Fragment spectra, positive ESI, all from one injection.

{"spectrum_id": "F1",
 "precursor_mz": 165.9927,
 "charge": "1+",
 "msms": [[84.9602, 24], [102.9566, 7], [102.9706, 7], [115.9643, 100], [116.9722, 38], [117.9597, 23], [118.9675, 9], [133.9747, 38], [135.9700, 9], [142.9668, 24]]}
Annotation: Reads as inorganic or metal-containing ion. Elutes at 10.9 min.

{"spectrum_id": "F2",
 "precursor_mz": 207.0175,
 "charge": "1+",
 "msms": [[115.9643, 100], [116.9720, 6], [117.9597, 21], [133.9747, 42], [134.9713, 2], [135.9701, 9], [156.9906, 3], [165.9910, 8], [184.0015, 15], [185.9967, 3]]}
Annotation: Reads as inorganic or metal-containing ion. Elutes at 10.9 min.

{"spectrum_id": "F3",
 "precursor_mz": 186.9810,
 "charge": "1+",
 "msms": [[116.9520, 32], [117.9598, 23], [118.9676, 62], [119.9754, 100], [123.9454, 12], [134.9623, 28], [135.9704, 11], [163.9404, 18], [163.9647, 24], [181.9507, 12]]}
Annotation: Reads as inorganic or metal-containing ion. Elutes at 11.0 min.

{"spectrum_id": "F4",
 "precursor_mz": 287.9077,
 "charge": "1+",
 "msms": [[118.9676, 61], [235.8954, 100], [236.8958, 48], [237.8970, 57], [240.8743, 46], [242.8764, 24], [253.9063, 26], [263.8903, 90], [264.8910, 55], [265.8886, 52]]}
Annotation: Reads as inorganic or metal-containing ion. Elutes at 10.9 min.

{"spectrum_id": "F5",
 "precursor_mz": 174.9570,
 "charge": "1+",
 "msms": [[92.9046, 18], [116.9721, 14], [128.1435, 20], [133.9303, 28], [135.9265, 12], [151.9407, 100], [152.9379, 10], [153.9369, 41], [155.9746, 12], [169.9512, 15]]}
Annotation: Reads as inorganic or metal-containing ion. Elutes at 10.9 min.

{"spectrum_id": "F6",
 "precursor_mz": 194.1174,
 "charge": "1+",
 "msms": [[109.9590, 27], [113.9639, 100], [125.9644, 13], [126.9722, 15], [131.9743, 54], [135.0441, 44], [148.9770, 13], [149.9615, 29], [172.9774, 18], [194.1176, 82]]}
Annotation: Tentative composition C11H16NO2+. Some main peaks are unassigned, so the spectrum may be mixed. Elutes at 11.0 min.

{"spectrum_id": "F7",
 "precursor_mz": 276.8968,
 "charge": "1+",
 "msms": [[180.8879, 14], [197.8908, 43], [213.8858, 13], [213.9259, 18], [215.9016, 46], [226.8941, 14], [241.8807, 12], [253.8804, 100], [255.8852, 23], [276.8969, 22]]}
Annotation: Reads as inorganic or metal-containing ion. Elutes at 11.1 min.

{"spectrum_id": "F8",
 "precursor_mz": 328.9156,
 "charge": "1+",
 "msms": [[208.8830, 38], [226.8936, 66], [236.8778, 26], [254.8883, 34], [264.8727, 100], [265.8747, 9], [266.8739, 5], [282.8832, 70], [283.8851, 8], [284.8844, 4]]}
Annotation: Reads as inorganic or metal-containing ion. Elutes at 11.1 min.

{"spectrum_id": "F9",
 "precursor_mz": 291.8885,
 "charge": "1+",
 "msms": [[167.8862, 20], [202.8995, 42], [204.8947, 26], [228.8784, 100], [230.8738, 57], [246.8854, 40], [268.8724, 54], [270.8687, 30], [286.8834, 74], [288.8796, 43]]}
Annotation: Reads as inorganic or metal-containing ion. Elutes at 11.0 min.

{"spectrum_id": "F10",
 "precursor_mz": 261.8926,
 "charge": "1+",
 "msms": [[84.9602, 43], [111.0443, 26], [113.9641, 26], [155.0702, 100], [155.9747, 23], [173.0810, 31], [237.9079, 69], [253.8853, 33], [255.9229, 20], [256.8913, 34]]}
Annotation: Reads as inorganic or metal-containing ion. Elutes at 11.1 min.

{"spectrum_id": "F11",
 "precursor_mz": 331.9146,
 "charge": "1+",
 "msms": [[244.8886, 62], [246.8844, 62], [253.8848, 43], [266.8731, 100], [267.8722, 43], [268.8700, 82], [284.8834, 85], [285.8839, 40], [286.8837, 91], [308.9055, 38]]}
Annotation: Reads as inorganic or metal-containing ion. Elutes at 11.0 min.

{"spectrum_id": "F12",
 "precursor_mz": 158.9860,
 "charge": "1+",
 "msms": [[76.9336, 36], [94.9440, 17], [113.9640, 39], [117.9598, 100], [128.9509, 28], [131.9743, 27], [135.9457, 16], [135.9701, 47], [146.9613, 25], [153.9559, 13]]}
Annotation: Reads as inorganic or metal-containing ion. Elutes at 11.0 min.

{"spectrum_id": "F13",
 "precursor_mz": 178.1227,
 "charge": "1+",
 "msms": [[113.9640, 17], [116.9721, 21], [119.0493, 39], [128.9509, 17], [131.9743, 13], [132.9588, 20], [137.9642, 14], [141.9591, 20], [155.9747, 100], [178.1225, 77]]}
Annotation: Tentative composition C11H16NO+. This scan alone may not settle the call. Some main peaks are unassigned, so the spectrum may be mixed. Elutes at 11.0 min.

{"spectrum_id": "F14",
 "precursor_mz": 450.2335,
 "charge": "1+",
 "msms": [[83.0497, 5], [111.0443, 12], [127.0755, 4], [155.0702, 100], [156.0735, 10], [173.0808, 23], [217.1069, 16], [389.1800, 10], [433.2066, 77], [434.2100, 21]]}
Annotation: Likely 1,4,7,14,17,20-hexaoxacyclohexacosane-8,13,21,26-tetrone, O=C1CCCCC(=O)OCCOCCOC(=O)CCCCC(=O)OCCOCCO1 (C20H32O10, [M+NH4]+). Likely class: Carboxylic acids and derivatives. Elutes at 11.1 min.
Assigned peaks: 433.2066 = C20H33O10+ (loss of NH3) | 389.1800 = C18H29O9+ (loss of C2H7NO) | 217.1069 = C10H17O5+ | 111.0443 = C6H7O2+ | 83.0497 = C5H7O+
Candidates for C20H32O10 [M+NH4]+, with the chance of each: 1,4,7,14,17,20-hexaoxacyclohexacosane-8,13,21,26-tetrone, O=C1CCCCC(=O)OCCOCCOC(=O)CCCCC(=O)OCCOCCO1: 0.74 | something else: 0.26

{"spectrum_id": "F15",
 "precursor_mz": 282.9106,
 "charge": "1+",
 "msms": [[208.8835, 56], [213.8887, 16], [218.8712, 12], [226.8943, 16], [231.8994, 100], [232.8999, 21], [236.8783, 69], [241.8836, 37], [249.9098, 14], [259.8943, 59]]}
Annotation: Reads as inorganic or metal-containing ion. Elutes at 11.1 min.

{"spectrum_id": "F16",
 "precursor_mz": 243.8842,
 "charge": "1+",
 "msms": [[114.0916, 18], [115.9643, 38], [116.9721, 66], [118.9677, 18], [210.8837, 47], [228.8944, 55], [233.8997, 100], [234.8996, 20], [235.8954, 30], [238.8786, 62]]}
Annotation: Reads as inorganic or metal-containing ion. Elutes at 10.9 min.

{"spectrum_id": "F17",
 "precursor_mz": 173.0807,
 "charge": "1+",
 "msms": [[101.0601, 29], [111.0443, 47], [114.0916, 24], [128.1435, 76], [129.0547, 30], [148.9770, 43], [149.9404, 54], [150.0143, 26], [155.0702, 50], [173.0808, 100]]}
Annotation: Composition C8H13O4+; not identified further. This scan alone may not settle the call. Some main peaks are unassigned, so the spectrum may be mixed. Elutes at 11.0 min.

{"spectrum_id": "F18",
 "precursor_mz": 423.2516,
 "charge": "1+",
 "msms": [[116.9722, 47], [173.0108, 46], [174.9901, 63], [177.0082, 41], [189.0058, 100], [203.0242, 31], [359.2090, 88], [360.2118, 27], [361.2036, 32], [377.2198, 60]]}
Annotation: Unknown. Elutes at 10.9 min.

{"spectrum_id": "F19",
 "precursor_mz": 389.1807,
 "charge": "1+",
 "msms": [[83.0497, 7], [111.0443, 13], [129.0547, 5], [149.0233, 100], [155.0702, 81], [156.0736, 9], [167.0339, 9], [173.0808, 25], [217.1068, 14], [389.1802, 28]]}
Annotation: Tentatively 1,4,7,14,17-pentaoxacyclotricosane-8,13,18,23-tetrone, O=C1CCCCC(=O)OCCOC(=O)CCCCC(=O)OCCOCCO1 (C18H28O9, [M+H]+). Elutes at 11.0 min.
Assigned peaks: 389.1802 = precursor | 217.1068 = C10H17O5+ | 167.0339 = C8H7O4+ | 149.0233 = C8H5O3+ | 129.0547 = C6H9O3+ | 111.0443 = C6H7O2+ | 83.0497 = C5H7O+
Candidates for C18H28O9 [M+H]+, with the chance of each: 1,4,7,14,17-pentaoxacyclotricosane-8,13,18,23-tetrone, O=C1CCCCC(=O)OCCOC(=O)CCCCC(=O)OCCOCCO1: 0.65 | something else: 0.35

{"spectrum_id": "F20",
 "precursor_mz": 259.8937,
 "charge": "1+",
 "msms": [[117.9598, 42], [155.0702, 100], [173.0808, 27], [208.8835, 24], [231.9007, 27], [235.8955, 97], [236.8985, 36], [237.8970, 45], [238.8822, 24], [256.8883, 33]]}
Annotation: Reads as inorganic or metal-containing ion. Elutes at 11.0 min.

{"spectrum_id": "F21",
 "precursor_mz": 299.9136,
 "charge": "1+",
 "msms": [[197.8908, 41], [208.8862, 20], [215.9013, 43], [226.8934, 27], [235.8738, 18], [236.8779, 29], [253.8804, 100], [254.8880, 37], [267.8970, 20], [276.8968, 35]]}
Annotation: Reads as inorganic or metal-containing ion. Elutes at 11.1 min.

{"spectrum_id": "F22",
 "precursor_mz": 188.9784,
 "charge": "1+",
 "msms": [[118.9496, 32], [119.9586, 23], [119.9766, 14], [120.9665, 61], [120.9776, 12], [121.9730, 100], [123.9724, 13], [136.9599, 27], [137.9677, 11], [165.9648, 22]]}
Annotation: Reads as inorganic or metal-containing ion. Elutes at 11.0 min.

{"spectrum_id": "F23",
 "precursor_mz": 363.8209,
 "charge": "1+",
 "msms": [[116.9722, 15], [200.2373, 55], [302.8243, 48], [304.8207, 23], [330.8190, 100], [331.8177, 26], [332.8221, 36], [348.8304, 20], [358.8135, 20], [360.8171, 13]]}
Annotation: Reads as inorganic or metal-containing ion. Elutes at 10.9 min.

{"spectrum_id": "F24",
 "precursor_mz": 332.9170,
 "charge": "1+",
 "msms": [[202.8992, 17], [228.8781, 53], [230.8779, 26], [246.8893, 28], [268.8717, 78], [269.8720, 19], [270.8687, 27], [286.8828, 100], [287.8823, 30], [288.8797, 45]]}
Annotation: Reads as inorganic or metal-containing ion. Elutes at 11.0 min.

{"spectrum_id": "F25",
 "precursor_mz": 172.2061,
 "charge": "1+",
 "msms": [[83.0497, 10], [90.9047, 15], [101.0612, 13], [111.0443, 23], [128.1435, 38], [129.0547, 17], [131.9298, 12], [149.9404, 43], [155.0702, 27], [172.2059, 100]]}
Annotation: Likely formula C11H25N ([M+H]+, ion C11H26N+). Some main peaks are unassigned, so the spectrum may be mixed. Elutes at 10.9 min.

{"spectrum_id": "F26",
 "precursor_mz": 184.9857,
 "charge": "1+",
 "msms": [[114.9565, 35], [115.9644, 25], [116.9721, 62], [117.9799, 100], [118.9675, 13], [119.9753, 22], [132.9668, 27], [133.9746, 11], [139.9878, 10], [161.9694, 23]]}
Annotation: Reads as inorganic or metal-containing ion. Elutes at 10.9 min.

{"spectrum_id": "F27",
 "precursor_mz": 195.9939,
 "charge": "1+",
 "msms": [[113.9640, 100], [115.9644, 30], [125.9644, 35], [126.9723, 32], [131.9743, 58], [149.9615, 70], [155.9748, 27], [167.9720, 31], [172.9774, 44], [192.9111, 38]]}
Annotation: Reads as inorganic or metal-containing ion. Elutes at 11.0 min.

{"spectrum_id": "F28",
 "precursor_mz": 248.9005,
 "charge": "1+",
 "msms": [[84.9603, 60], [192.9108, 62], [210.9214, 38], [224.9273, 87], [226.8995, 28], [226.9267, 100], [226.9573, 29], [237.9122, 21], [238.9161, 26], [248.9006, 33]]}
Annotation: Reads as inorganic or metal-containing ion. Elutes at 11.1 min.

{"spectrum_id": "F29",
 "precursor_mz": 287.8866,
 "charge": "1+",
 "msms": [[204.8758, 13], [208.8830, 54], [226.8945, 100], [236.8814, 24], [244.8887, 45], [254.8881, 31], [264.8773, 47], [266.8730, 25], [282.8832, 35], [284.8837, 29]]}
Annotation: Reads as inorganic or metal-containing ion. This scan alone may not settle the call. Elutes at 11.0 min.

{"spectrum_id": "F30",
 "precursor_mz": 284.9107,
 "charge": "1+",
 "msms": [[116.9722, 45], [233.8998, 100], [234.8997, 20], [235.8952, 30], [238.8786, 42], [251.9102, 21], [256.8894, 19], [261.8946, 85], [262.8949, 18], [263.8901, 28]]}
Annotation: Reads as inorganic or metal-containing ion. Elutes at 10.9 min.

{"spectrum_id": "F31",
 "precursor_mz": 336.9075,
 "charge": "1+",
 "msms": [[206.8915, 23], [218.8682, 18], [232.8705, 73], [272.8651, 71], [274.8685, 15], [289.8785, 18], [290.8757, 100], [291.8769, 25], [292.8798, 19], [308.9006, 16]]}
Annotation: Reads as inorganic or metal-containing ion. Elutes at 11.0 min.

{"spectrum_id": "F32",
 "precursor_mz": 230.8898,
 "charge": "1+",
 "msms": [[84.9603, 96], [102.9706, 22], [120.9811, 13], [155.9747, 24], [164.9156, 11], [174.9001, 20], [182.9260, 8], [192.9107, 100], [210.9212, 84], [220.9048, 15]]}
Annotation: Reads as inorganic or metal-containing ion. Elutes at 11.0 min.

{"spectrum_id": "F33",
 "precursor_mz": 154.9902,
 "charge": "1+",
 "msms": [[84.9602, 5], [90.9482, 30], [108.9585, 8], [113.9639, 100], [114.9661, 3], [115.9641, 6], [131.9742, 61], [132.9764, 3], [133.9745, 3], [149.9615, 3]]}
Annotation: Reads as inorganic or metal-containing ion. Elutes at 11.0 min.

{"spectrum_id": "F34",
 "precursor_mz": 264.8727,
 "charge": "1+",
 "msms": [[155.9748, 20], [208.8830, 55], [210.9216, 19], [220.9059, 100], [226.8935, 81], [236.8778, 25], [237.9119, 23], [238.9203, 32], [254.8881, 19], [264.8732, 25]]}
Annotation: Reads as inorganic or metal-containing ion. Elutes at 11.1 min.

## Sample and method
Sample origin: Homo sapiens
MS platform: Q Exactive
Preparation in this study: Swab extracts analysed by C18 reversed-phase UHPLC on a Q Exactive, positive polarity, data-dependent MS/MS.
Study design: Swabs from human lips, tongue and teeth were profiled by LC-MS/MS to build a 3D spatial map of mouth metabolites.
Material: mouth swab
Method: C18 RP-UHPLC, Q Exactive, positive mode
Data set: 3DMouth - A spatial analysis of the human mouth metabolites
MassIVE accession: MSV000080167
